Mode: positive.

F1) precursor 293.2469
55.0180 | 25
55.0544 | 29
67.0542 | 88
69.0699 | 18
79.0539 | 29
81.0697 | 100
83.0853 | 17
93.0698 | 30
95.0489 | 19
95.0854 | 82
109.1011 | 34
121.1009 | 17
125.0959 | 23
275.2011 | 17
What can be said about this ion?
A weak lead: FA 18:3 methyl ester, C19H32O2, [M+H]+. Elutes at 472 s.
Peak assignments: 125.0959 C8H13O+; 121.1009 C9H13+; 109.1011 C8H13+; 95.0854 C7H11+; 95.0489 C6H7O+; 93.0698 C7H9+; 83.0853 C6H11+; 81.0697 C6H9+; 79.0539 C6H7+; 69.0699 C5H9+; 67.0542 C5H7+; 55.0544 C4H7+; 55.0180 C3H3O+

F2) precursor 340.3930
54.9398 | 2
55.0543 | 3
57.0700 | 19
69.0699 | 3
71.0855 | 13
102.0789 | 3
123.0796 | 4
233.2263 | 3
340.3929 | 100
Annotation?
Tentative composition C23H50N+. Likely class: Organonitrogen compounds. Elutes at 475 s.
Peak assignments: 340.3929 precursor; 71.0855 C5H11+; 69.0699 C5H9+; 57.0700 C4H9+; 55.0543 C4H7+

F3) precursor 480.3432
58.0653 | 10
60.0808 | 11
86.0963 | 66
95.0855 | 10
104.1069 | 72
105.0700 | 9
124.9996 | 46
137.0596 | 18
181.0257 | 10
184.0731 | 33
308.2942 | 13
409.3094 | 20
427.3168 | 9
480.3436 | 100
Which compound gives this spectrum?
Likely the lipid LPC O-16:1 (C24H50NO6P, [M+H]+). Elutes at 476 s.
Peak assignments: 480.3436 precursor; 427.3168 C21H48O6P+ (loss of C3H3N); 308.2942 C20H38NO+; 184.0731 C5H15NO4P+; 181.0257 C5H10O5P+; 137.0596 C8H9O2+; 124.9996 C2H6O4P+; 105.0700 C8H9+; 104.1069 C5H14NO+; 95.0855 C7H11+; 86.0963 C5H12N+; 60.0808 C3H10N+; 58.0653 C3H8N+

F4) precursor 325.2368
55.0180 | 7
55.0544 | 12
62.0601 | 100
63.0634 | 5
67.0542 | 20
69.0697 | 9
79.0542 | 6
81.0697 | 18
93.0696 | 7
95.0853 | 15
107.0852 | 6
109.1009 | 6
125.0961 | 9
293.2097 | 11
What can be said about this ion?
The ion is C19H33O4+. This scan alone may not settle the call. Much of the strong signal is not assigned to this ion. Elutes at 479 s.

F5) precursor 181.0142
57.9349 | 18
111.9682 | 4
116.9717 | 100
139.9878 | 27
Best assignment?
Reads as inorganic or metal-containing ion. Elutes at 479 s.

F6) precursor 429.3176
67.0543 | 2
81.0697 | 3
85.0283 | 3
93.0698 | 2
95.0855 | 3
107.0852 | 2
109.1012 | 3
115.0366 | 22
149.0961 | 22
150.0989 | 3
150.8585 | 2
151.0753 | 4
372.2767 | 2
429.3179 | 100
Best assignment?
C22H46NaO6+; most likely C22H46O6 as [M+Na]+. No structure assigned. Elutes at 480 s.
Peak assignments: 429.3179 precursor; 151.0753 C9H11O2+; 149.0961 C10H13O+; 115.0366 C3H8NaO3+; 109.1012 C8H13+; 107.0852 C8H11+; 95.0855 C7H11+; 93.0698 C7H9+; 85.0283 C4H5O2+; 81.0697 C6H9+; 67.0543 C5H7+

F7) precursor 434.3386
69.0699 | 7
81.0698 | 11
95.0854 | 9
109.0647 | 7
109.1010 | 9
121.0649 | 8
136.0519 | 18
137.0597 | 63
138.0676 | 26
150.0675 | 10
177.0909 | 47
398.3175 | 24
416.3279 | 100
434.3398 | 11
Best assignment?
Neutral losses: H2O to 416.3279, 2 H2O to 398.3175. Small ions: 137.0597 C8H9O2+, 121.0649 C8H9O+, 109.1010 C8H13+, 109.0647 C7H9O+, 95.0854 C7H11+, 81.0698 C6H9+, 69.0699 C5H9+. Formula candidates: C23H49NO4P+ (score 0.49, explains 100%); C24H49ClNO3+ (score 0.44, explains 100%). Elutes at 480 s.

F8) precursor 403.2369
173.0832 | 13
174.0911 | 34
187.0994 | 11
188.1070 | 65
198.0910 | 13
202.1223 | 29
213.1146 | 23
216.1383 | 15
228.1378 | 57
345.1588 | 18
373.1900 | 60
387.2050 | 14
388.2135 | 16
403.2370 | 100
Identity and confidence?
Formula candidates: C26H31N2O2+ (score 0.82, explains 93%); C18H35N4O4S+ (score 0.09, explains 100%). If right, neutral C26H30N2O2, [M+H]+. Assuming C26H31N2O2+: peaks explained: 387.2050 C25H27N2O2+, 373.1900 C24H25N2O2+, 345.1588 C22H21N2O2+, 228.1378 C15H18NO+, 216.1383 C14H18NO+, 202.1223 C13H16NO+, 198.0910 C13H12NO+, 188.1070 C12H14NO+, 174.0911 C11H12NO+. Elutes at 484 s.

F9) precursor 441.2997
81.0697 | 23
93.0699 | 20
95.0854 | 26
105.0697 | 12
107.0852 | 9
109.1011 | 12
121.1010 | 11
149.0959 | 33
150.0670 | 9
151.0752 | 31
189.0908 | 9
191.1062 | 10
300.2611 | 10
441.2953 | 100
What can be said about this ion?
Small ions: 149.0959 C10H13O+, 121.1010 C9H13+, 109.1011 C8H13+, 107.0852 C8H11+, 105.0697 C8H9+, 95.0854 C7H11+, 93.0699 C7H9+, 81.0697 C6H9+. Elutes at 489 s.

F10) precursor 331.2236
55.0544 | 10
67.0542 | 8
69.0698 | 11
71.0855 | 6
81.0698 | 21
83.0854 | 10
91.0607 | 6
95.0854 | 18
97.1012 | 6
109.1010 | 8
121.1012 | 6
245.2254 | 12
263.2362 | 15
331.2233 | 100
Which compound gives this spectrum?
A weak lead: FA 18:3;O methyl ester, C19H32O3, [M+Na]+. Another ion of the same compound would help confirm this. Elutes at 490 s.
Peak assignments: 331.2233 precursor; 263.2362 C18H31O+ (loss of CHNaO2); 245.2254 C18H29+ (loss of CH3NaO3); 121.1012 C9H13+; 109.1010 C8H13+; 97.1012 C7H13+; 95.0854 C7H11+; 83.0854 C6H11+; 81.0698 C6H9+; 71.0855 C5H11+; 69.0698 C5H9+; 67.0542 C5H7+; 55.0544 C4H7+

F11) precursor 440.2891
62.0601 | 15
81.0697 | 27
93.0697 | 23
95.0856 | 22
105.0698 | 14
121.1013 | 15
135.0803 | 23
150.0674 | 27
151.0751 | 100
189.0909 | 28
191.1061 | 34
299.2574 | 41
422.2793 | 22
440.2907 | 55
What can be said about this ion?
Neutral losses: H2O to 422.2793. Formula candidates: C26H38N3O3+ (score 0.51, explains 100%). If right, neutral C26H37N3O3, [M+H]+. Assuming C26H38N3O3+: fragment formulas: 422.2793 C26H36N3O2+, 191.1061 C12H15O2+, 189.0909 C12H13O2+, 151.0751 C9H11O2+, 135.0803 C9H11O+, 121.1013 C9H13+, 105.0698 C8H9+, 95.0856 C7H11+, 93.0697 C7H9+, 81.0697 C6H9+, 62.0601 C2H8NO+. Elutes at 490 s.

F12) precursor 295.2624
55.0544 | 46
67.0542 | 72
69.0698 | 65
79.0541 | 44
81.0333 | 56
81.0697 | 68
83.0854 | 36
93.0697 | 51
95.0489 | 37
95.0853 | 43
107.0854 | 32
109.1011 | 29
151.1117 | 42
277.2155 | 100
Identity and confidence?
C19H35O2+; most likely C19H34O2 as [M+H]+. No structure assigned. Elutes at 492 s.
Peak assignments: 151.1117 C10H15O+; 109.1011 C8H13+; 107.0854 C8H11+; 95.0853 C7H11+; 95.0489 C6H7O+; 93.0697 C7H9+; 83.0854 C6H11+; 81.0697 C6H9+; 81.0333 C5H5O+; 79.0541 C6H7+; 69.0698 C5H9+; 67.0542 C5H7+; 55.0544 C4H7+

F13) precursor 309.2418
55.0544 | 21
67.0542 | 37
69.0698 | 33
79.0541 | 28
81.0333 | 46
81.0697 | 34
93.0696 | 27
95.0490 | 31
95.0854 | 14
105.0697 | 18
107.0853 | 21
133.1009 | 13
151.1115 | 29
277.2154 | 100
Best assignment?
A weak lead: FA 18:3;O methyl ester, C19H32O3, [M+H]+. Elutes at 492 s.
Peak assignments: 277.2154 C18H29O2+ (loss of CH4O); 151.1115 C10H15O+; 133.1009 C10H13+; 107.0853 C8H11+; 105.0697 C8H9+; 95.0854 C7H11+; 95.0490 C6H7O+; 93.0696 C7H9+; 81.0697 C6H9+; 81.0333 C5H5O+; 79.0541 C6H7+; 69.0698 C5H9+; 67.0542 C5H7+; 55.0544 C4H7+

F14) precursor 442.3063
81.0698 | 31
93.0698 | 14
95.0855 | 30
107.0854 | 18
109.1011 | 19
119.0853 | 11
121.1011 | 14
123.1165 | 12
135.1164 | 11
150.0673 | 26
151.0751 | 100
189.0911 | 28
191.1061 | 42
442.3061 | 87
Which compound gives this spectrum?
Formula candidates: C26H40N3O3+ (score 0.79, explains 100%). If right, neutral C26H39N3O3, [M+H]+. Assuming C26H40N3O3+: fragment formulas: 191.1061 C12H15O2+, 189.0911 C12H13O2+, 151.0751 C9H11O2+, 135.1164 C10H15+, 123.1165 C9H15+, 121.1011 C9H13+, 119.0853 C9H11+, 109.1011 C8H13+, 107.0854 C8H11+, 95.0855 C7H11+, 93.0698 C7H9+, 81.0698 C6H9+. Elutes at 494 s.

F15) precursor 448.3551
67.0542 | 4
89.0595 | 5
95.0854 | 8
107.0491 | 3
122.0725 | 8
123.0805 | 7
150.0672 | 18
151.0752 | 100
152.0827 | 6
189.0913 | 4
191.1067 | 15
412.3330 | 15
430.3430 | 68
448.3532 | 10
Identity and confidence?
Neutral losses: 2 H2O to 412.3330. Small ions: 123.0805 C8H11O+, 95.0854 C7H11+, 89.0595 C4H9O2+. Formula candidates: C24H51NO4P+ (score 0.18, explains 100%). Elutes at 496 s.

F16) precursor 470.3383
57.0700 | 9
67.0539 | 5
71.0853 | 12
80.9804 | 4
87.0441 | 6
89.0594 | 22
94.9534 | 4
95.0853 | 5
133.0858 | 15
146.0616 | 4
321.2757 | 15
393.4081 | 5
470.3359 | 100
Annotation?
Small ions: 133.0858 C6H13O3+, 95.0853 C7H11+, 89.0594 C4H9O2+, 87.0441 C4H7O2+, 71.0853 C5H11+, 67.0539 C5H7+, 57.0700 C4H9+. Commonly read as 133.0858 (polyethylene glycol unit), 89.0594 (polyethylene glycol unit), though other structures fit. Elutes at 496 s.

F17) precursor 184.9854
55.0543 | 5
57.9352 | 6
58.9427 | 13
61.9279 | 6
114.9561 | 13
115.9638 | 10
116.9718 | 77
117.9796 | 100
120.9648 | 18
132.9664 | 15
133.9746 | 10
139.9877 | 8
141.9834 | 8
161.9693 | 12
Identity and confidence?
Reads as inorganic or metal-containing ion. Elutes at 496 s.

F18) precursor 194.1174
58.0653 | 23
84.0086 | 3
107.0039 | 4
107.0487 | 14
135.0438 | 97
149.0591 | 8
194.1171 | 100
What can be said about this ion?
Tentatively (4-carboxyphenyl)methyl-trimethylazanium, C[N+](C)(C)Cc1ccc(C(=O)O)cc1 (C11H16NO2, [M]+). Elutes at 496 s.
Peak assignments: 194.1171 precursor; 149.0591 C9H9O2+ (loss of C2H7N); 135.0438 C8H7O2+ (loss of C3H9N); 107.0487 C7H7O+ (loss of C4H9NO); 58.0653 C3H8N+
Possible structures for C11H16NO2 [M]+ (probability): (4-carboxyphenyl)methyl-trimethylazanium, C[N+](C)(C)Cc1ccc(C(=O)O)cc1, p=0.57; (3-carboxyphenyl)methyl-trimethylazanium, C[N+](C)(C)Cc1cccc(C(=O)O)c1, p=0.06; not listed, p=0.37

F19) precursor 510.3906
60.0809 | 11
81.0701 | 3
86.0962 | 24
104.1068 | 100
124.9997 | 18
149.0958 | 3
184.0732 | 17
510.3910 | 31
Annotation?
C26H57NO6P+; most likely C26H56NO6P as [M+H]+. No structure assigned. Likely class: Glycerophospholipids. Elutes at 497 s.
Peak assignments: 510.3910 precursor; 184.0732 C5H15NO4P+; 124.9997 C2H6O4P+; 104.1068 C5H14NO+; 86.0962 C5H12N+; 60.0809 C3H10N+

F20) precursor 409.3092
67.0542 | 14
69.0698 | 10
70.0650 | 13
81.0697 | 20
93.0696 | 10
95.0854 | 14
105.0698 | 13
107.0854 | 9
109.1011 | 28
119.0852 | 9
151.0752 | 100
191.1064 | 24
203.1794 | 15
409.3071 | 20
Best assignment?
Small ions: 119.0852 C9H11+, 109.1011 C8H13+, 107.0854 C8H11+, 105.0698 C8H9+, 95.0854 C7H11+, 93.0696 C7H9+, 81.0697 C6H9+, 70.0650 C4H8N+, 69.0698 C5H9+, 67.0542 C5H7+. Elutes at 498 s.

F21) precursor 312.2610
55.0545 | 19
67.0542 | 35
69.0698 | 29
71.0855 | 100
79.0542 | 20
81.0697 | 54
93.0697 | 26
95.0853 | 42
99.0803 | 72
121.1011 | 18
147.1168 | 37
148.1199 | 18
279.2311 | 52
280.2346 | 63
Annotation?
A weak lead: FA 18:2;O methyl ester, C19H34O3, [M+H]+. The selected precursor is its M+1 isotope peak. Elutes at 499 s.

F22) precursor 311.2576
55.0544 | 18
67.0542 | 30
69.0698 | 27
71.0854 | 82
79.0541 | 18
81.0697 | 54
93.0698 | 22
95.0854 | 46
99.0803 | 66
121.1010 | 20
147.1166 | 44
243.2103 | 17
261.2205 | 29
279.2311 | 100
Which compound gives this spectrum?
A weak lead: FA 18:2;O methyl ester, C19H34O3, [M+H]+. Elutes at 499 s.
Peak assignments: 279.2311 C18H31O2+ (loss of CH4O); 261.2205 C18H29O+ (loss of CH6O2); 243.2103 C18H27+ (loss of CH8O3); 147.1166 C11H15+; 121.1010 C9H13+; 99.0803 C6H11O+; 95.0854 C7H11+; 93.0698 C7H9+; 81.0697 C6H9+; 79.0541 C6H7+; 71.0854 C5H11+; 69.0698 C5H9+; 67.0542 C5H7+; 55.0544 C4H7+

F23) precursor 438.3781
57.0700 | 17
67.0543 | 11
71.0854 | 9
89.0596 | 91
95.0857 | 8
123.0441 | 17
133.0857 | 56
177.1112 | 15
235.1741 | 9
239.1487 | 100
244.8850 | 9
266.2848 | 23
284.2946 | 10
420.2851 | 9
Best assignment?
C23H52NO6+; most likely C23H48O6 as [M+NH4]+. No structure assigned. Elutes at 502 s.
Peak assignments: 239.1487 C10H23O6+; 123.0441 C7H7O2+; 95.0857 C7H11+; 71.0854 C5H11+; 67.0543 C5H7+; 57.0700 C4H9+
Possible structures for C23H48O6 [M+NH4]+ (probability): CCCCCCCCCCCC(C)OCCOCCOCCOCCOCCO (in silico), p=0.12; 2-[2-[2-[2-(2-tridecoxyethoxy)ethoxy]ethoxy]ethoxy]ethanol, CCCCCCCCCCCCCOCCOCCOCCOCCOCCO, p=0.11; not listed, p=0.77

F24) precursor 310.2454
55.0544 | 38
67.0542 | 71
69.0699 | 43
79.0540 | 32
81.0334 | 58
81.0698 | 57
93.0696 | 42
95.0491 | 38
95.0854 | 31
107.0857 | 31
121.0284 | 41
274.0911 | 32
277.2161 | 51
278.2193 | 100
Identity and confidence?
The ion is C19H33O3+. The selected precursor is its M+1 isotope peak. Elutes at 504 s.

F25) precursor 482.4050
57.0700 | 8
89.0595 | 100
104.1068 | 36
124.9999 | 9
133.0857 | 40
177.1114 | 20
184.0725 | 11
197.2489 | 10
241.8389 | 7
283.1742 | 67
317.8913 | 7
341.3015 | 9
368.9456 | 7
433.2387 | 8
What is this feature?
Tentative composition C25H56NO7+. Elutes at 504 s.
Peak assignments: 283.1742 C12H27O7+; 57.0700 C4H9+

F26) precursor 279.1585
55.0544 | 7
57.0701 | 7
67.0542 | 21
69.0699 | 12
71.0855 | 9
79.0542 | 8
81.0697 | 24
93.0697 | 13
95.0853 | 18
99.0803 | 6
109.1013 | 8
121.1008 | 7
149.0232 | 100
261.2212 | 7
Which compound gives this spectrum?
Tentatively Dibutyl phthalate, CCCCOC(=O)c1ccccc1C(=O)OCCCC or a related isomer (C16H22O4, [M+H]+). Likely class: Benzene and substituted derivatives. Elutes at 506 s.
Peak assignments: 149.0232 C8H5O3+; 121.1008 C9H13+; 109.1013 C8H13+; 99.0803 C6H11O+; 95.0853 C7H11+; 93.0697 C7H9+; 81.0697 C6H9+; 79.0542 C6H7+; 71.0855 C5H11+; 69.0699 C5H9+; 67.0542 C5H7+; 57.0701 C4H9+; 55.0544 C4H7+
Possible structures for C16H22O4 [M+H]+ (probability): Dibutyl phthalate, CCCCOC(=O)c1ccccc1C(=O)OCCCC, p=0.65; Diisobutyl phthalate, CC(C)COC(=O)c1ccccc1C(=O)OCC(C)C, p=0.06; not listed, p=0.29

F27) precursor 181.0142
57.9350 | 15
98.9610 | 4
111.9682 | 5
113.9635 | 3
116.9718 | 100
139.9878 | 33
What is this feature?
Reads as inorganic or metal-containing ion. Elutes at 507 s.

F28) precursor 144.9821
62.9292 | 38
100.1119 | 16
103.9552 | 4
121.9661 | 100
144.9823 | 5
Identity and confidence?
Reads as inorganic or metal-containing ion. Elutes at 509 s.

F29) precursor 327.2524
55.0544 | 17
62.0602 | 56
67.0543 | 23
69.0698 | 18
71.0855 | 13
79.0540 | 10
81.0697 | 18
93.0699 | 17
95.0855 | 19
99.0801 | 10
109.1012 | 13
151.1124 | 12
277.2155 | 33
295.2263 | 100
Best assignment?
C19H35O4+; most likely C19H34O4 as [M+H]+. No structure assigned. Elutes at 509 s.
Peak assignments: 295.2263 C18H31O3+ (loss of CH4O); 277.2155 C18H29O2+ (loss of CH6O2); 151.1124 C10H15O+; 109.1012 C8H13+; 99.0801 C6H11O+; 95.0855 C7H11+; 93.0699 C7H9+; 81.0697 C6H9+; 79.0540 C6H7+; 71.0855 C5H11+; 69.0698 C5H9+; 67.0543 C5H7+; 55.0544 C4H7+

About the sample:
Organism: Mus musculus
MS platform: Q Exactive
Preparation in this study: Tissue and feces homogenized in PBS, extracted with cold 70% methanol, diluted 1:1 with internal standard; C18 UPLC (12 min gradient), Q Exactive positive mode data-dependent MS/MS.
Material: feces
Extract: 70% methanol
Project: BAAT knockout mouse metabolome
